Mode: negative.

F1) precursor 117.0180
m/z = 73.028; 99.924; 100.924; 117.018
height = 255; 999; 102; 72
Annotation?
Likely inorganic or metal-containing ion. The spectrum may be mixed. Observed at 35.2 min. CE 21.5.

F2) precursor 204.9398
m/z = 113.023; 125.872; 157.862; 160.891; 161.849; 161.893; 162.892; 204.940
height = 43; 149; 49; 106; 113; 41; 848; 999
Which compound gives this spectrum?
Likely inorganic or metal-containing ion. Observed at 35.3 min. CE 21.5.

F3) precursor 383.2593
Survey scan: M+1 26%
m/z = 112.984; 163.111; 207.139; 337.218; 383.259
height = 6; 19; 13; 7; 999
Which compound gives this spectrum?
Likely formula C25H36O3 ([M-H]-, ion C25H35O3-). Observed at 35.2 min. CE 21.5.

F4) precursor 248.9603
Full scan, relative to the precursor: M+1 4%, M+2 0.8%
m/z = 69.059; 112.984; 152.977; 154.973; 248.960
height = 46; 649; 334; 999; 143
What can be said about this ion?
Likely inorganic or metal-containing ion. Observed at 35.2 min. CE 21.5.

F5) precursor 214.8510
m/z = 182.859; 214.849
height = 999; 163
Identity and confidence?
Likely inorganic or metal-containing ion. The spectrum may be mixed. Observed at 35.3 min. CE 21.5.

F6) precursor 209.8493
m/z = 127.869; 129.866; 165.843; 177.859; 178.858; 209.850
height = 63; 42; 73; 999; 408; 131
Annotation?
Likely inorganic or metal-containing ion. Observed at 35.3 min. CE 21.5.

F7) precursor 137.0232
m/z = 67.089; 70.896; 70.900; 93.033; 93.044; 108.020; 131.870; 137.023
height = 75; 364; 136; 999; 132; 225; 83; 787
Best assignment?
Mass differences fit CO2 to 93.033. Observed at 35.2 min. CE 21.5.

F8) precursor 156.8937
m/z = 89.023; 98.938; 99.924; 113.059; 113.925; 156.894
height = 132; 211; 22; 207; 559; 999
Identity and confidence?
Likely inorganic or metal-containing ion. The spectrum may be mixed. Observed at 35.3 min. CE 21.5.

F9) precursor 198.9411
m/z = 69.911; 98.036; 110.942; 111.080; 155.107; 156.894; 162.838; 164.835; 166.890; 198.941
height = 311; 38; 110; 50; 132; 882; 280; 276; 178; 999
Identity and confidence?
Likely inorganic or metal-containing ion. Observed at 35.3 min. CE 21.5.

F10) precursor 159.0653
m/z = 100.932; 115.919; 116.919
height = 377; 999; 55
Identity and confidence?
Likely inorganic or metal-containing ion. The spectrum may be mixed. Observed at 35.2 min. CE 21.5.

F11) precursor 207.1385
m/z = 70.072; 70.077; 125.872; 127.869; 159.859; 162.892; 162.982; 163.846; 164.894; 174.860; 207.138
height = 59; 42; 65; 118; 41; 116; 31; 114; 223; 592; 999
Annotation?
Composition C13H19O2-; not identified further. Possibly formed in the source. The spectrum may be mixed. Observed at 35.2 min. CE 21.5.

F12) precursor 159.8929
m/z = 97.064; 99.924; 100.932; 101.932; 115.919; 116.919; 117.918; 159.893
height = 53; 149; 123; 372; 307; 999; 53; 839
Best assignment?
Likely inorganic or metal-containing ion. The spectrum may be mixed. Observed at 35.3 min. CE 21.5.

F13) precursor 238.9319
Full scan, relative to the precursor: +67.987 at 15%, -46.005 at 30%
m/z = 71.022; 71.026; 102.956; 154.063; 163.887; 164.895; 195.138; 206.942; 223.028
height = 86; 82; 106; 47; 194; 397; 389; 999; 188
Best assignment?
Likely inorganic or metal-containing ion. Observed at 35.2 min. CE 21.5.

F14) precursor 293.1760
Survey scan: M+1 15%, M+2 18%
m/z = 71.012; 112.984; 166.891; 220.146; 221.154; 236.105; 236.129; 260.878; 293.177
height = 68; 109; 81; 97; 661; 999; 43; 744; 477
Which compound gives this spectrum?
Likely formula C17H26O4 ([M-H]-, ion C17H25O4-). This scan alone may not settle the call. Observed at 35.3 min. CE 21.5.

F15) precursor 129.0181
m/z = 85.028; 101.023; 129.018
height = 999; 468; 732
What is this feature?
Likely formula C5H6O4 ([M-H]-, ion C5H5O4-). The spectrum may be mixed. Observed at 35.3 min. CE 21.5.

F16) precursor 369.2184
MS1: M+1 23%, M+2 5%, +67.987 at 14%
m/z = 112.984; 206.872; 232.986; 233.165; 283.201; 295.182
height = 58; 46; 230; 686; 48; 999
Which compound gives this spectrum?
Tentative formulas, best first: C22H29N2O3- (score 0.87, explains 61%). If right, neutral C22H30N2O3, [M-H]-. Observed at 35.3 min. CE 21.5.

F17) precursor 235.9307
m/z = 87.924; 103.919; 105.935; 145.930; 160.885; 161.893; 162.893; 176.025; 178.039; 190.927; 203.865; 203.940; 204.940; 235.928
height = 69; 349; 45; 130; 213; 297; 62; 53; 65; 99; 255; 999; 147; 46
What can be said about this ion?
Likely inorganic or metal-containing ion. The spectrum may be mixed. Observed at 35.3 min. CE 21.5.

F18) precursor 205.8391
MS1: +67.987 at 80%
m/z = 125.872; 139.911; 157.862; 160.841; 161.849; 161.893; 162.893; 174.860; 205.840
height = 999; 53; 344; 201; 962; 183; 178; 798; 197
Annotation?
Likely inorganic or metal-containing ion. Observed at 35.2 min. CE 21.5.

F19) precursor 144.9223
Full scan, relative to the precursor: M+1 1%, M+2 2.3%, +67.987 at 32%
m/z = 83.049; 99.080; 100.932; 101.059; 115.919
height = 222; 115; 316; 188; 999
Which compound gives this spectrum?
Likely inorganic or metal-containing ion. Observed at 35.2 min. CE 21.5.

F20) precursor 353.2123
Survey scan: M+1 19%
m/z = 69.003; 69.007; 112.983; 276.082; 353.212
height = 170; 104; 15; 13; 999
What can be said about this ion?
Tentative composition C23H29O3-. This scan alone may not settle the call. Observed at 35.2 min. CE 21.5.

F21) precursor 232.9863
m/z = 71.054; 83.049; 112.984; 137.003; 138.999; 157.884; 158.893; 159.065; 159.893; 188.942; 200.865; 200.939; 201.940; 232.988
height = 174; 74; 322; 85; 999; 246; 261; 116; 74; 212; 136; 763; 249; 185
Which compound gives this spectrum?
Likely inorganic or metal-containing ion. The spectrum may be mixed. Observed at 35.2 min. CE 21.5.

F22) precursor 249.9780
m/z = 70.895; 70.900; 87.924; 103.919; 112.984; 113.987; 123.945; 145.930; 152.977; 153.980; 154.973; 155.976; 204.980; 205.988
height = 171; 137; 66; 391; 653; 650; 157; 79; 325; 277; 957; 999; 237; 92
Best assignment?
Likely inorganic or metal-containing ion. The spectrum may be mixed. Observed at 35.2 min. CE 21.5.

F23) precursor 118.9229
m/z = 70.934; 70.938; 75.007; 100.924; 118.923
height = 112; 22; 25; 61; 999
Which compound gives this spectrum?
Likely inorganic or metal-containing ion. The spectrum may be mixed. Observed at 35.2 min. CE 21.5.

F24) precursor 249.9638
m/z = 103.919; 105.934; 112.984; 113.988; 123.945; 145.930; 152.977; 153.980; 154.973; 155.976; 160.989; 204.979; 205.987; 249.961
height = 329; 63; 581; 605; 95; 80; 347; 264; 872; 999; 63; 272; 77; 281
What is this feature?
Likely inorganic or metal-containing ion. The spectrum may be mixed. Observed at 35.2 min. CE 21.5.

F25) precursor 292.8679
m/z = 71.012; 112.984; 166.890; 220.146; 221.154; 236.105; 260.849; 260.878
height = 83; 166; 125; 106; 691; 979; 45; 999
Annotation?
Likely inorganic or metal-containing ion. The spectrum may be mixed. Observed at 35.3 min. CE 21.5.

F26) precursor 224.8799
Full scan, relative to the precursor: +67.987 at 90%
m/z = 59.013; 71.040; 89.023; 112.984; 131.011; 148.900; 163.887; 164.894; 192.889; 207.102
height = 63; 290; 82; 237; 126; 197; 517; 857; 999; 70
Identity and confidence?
Likely inorganic or metal-containing ion. Observed at 35.3 min. CE 21.5.

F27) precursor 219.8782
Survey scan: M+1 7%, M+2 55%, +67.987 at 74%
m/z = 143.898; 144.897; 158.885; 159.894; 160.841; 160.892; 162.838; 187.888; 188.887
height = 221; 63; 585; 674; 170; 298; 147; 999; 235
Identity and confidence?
Likely inorganic or metal-containing ion. Observed at 35.3 min. CE 21.5.

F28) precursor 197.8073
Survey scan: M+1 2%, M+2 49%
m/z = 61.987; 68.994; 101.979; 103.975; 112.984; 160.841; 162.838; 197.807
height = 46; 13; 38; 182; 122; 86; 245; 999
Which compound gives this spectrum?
Likely inorganic or metal-containing ion. Observed at 35.2 min. CE 21.5.

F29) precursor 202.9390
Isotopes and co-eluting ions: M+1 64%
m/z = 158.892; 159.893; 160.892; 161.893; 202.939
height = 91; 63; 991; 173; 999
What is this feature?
Likely inorganic or metal-containing ion. Observed at 35.3 min. CE 21.5.

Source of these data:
Species: Solanum lycopersicum
MS platform: Thermo Q Exactive Plus Orbitrap
Method: C30 reversed phase, negative mode
Extract: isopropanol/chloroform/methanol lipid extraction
Material: roots
Strain: Moneymaker
Treatment: hypoxia (48 h waterlogging)
This injection: chromatography: Reversed phase; Thermo Accucore C30 (150 x 2.1mm,2.6um)
Dataset: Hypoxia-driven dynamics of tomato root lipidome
